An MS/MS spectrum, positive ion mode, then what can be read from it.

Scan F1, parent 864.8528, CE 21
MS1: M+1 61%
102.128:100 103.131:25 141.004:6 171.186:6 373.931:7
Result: No formula scored well. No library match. Retention time: 14.1 min.

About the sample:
Sample origin: Homo sapiens; human cytomegalovirus
Mass spectrometer: Thermo Orbitrap Exploris 240
This injection: treatment: HCMV infection with phosphonoacetic acid; time: 72 hours post infection; dose: 100 ug/mL; material: cultured primary fibroblast cells; strain: primary human foreskin fibroblasts (HFF); method: positive mode, reversed phase C18
Project: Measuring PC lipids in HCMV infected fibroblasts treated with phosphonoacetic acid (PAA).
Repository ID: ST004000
